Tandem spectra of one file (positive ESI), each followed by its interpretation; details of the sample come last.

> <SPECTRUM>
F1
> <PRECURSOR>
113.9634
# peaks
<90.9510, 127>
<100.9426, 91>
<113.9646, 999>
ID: Probably not a sample metabolite as such: iron adduct ion, FeC2H4NO+. This scan alone may not settle the call. RT 3.5 min.

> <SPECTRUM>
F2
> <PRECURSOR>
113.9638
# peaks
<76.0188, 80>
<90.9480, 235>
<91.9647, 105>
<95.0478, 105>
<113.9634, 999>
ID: Probably not a sample metabolite as such: iron adduct ion, FeC2H4NO+. This scan alone may not settle the call. RT 3.6 min.

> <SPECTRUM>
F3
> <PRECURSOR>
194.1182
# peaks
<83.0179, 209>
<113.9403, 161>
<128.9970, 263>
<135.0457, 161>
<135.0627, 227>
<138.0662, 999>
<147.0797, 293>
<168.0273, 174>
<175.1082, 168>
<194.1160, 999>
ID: Precursor loses C3H9N to 135.0457. Tentative composition C11H16NO2+. This scan alone may not settle the call. RT 3.6 min.

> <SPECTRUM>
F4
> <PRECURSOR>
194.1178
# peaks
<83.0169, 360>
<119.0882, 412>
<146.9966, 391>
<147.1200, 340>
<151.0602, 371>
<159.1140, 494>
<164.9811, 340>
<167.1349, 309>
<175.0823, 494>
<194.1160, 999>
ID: The ion is C11H16NO2+. This scan alone may not settle the call. Much of the strong signal is not assigned to this ion. RT 3.8 min.

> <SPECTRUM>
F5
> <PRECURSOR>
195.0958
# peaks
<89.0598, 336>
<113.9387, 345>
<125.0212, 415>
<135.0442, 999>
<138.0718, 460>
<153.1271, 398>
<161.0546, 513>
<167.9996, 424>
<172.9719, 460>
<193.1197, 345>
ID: No annotation. RT 3.9 min.

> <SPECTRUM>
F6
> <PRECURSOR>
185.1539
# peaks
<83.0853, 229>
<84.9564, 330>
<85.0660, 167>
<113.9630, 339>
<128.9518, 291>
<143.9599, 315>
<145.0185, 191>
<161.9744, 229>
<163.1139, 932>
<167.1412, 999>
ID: Tentative composition C11H21O2+. Much of the strong signal is not assigned to this ion. RT 4.1 min.

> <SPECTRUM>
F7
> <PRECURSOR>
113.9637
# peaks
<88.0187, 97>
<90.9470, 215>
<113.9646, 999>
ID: Probably not a sample metabolite as such: iron adduct ion, FeC2H4NO+. This scan alone may not settle the call. RT 4.1 min.

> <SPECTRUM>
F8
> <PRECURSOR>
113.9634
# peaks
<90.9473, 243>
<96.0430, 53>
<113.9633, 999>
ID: Probably not a sample metabolite as such: iron adduct ion, FeC2H4NO+. This scan alone may not settle the call. RT 4.1 min.

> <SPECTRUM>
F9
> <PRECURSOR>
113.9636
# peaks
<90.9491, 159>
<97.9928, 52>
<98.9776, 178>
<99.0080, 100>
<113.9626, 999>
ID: Likely inorganic or metal-containing ion. RT 4.2 min.

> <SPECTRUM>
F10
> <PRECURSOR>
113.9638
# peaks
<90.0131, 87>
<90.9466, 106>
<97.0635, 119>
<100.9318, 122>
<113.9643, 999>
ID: Likely inorganic or metal-containing ion. This scan alone may not settle the call. RT 5.0 min.

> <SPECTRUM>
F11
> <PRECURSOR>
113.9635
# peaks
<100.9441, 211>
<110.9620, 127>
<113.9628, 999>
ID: Probably not a sample metabolite as such: iron adduct ion, FeC2H4NO+. This scan alone may not settle the call. RT 5.2 min.

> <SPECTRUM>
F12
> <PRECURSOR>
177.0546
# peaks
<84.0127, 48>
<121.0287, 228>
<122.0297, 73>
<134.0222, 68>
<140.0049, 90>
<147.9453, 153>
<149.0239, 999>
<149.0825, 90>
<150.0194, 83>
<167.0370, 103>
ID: Precursor loses C2H4 to 149.0239. Tentatively Monoethyl phthalate, CCOC(=O)c1ccccc1C(=O)O (C10H10O4, [M+H-H2O]+). Likely class: Benzene and substituted derivatives. This scan alone may not settle the call. RT 5.2 min.
Candidates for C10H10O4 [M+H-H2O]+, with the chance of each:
  Monoethyl phthalate, CCOC(=O)c1ccccc1C(=O)O 0.56
  other 0.44

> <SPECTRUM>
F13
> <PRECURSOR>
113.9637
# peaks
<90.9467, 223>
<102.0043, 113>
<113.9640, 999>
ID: Likely inorganic or metal-containing ion. This scan alone may not settle the call. RT 5.3 min.

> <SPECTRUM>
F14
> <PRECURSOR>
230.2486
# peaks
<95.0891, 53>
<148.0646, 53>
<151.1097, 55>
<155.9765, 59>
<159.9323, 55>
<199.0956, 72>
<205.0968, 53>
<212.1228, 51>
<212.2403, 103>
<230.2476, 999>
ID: Tentative composition C14H32NO+. This scan alone may not settle the call. RT 5.4 min.

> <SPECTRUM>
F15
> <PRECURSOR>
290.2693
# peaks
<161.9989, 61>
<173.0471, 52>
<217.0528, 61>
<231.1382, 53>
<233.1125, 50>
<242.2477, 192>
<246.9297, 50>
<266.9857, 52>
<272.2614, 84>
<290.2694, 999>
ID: Tentative composition C16H36NO3+. RT 5.5 min.

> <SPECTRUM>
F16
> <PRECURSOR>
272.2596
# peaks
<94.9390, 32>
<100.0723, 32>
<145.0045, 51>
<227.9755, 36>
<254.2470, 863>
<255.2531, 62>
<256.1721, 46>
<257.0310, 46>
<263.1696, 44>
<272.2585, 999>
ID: C16H34NO2+; most likely C16H33NO2 as [M+H]+. No structure assigned. This scan alone may not settle the call. RT 5.5 min.
Candidates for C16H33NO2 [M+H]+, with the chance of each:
  3-dehydrohexadecasphinganine, CCCCCCCCCCCCCC(=O)C(N)CO 0.13
  other 0.87

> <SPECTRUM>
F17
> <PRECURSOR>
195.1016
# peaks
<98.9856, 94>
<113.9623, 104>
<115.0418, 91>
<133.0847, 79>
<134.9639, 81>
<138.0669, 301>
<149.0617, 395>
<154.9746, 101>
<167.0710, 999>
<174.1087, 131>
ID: Precursor loses C2H4 to 167.0710. RT 6.1 min.

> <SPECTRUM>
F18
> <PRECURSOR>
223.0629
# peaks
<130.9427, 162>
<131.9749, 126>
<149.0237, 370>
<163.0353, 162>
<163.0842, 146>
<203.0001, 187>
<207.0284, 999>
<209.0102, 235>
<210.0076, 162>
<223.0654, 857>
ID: Probably not a sample metabolite as such: calcium adduct ion, CaC10H15O3+. This scan alone may not settle the call. RT 6.6 min.

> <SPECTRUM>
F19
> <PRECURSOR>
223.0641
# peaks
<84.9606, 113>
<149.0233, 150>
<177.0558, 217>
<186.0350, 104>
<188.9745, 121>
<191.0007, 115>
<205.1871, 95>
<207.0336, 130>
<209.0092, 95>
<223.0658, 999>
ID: Probably not a sample metabolite as such: calcium adduct ion, CaC10H15O3+. This scan alone may not settle the call. RT 6.6 min.

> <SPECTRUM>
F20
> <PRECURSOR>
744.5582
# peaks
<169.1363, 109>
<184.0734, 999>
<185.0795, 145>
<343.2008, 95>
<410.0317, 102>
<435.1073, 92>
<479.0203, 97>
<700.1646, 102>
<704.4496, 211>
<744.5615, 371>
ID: Tentative composition C41H79NO8P+. This scan alone may not settle the call. RT 6.7 min.

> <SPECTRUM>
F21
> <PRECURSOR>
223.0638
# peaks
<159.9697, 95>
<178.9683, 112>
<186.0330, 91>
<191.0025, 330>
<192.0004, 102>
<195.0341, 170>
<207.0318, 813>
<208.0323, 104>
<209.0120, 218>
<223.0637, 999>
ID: Probably not a sample metabolite as such: calcium adduct ion, CaC10H15O3+. This scan alone may not settle the call. RT 6.7 min.

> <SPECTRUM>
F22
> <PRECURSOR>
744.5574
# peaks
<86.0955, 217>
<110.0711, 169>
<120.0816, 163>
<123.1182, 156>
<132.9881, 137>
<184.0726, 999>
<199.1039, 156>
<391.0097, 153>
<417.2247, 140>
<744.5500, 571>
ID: The ion is C41H79NO8P+. This scan alone may not settle the call. RT 6.8 min.

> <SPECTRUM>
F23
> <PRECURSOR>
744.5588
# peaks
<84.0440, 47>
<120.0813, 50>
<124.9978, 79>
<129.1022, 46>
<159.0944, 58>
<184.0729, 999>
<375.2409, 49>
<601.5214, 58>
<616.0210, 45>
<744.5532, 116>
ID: Tentative composition C41H79NO8P+. RT 6.8 min.

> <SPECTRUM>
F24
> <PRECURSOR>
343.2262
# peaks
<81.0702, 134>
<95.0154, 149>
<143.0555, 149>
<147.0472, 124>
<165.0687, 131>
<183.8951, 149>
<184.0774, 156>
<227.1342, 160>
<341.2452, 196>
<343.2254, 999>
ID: Tentative composition C22H31O3+. This scan alone may not settle the call. RT 7.0 min.

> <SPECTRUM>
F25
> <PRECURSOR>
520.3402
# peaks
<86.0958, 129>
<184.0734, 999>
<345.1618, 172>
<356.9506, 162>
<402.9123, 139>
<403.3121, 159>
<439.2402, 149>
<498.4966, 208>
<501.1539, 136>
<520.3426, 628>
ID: C26H51NO7P+; most likely C26H50NO7P as [M+H]+. No structure assigned. RT 7.0 min.

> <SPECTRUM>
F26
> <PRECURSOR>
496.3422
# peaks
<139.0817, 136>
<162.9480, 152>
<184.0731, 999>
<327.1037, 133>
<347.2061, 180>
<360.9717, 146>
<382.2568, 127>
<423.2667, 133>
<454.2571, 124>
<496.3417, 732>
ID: Tentative composition C24H51NO7P+. RT 7.1 min.

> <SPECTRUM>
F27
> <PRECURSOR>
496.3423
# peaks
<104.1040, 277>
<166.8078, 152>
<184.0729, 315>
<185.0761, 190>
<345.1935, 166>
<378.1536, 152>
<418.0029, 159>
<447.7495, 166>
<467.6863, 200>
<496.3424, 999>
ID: Tentative composition C24H51NO7P+. This scan alone may not settle the call. Much of the strong signal is not assigned to this ion. RT 7.2 min.

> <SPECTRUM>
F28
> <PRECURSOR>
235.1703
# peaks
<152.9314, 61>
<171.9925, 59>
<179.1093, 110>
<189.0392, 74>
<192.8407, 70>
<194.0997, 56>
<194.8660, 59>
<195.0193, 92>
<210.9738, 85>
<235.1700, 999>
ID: Tentative composition C15H23O2+. This scan alone may not settle the call. RT 7.3 min.

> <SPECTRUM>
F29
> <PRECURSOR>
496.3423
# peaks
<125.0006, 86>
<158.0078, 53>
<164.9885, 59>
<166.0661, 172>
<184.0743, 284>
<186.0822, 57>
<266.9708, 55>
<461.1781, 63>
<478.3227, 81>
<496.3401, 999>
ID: The ion is C24H51NO7P+. This scan alone may not settle the call. RT 7.3 min.

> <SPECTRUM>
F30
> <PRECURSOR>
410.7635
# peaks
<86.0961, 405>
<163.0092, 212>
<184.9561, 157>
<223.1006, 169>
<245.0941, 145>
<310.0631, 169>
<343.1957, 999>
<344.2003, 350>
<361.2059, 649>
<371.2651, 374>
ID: Unknown. RT 7.3 min.

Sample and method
Acquired on: maXis 4G
Run type: blank
Data set: Nobel twin study blood plasma
Tags: blood, serum, twins, NAFLD, Cirrhosis
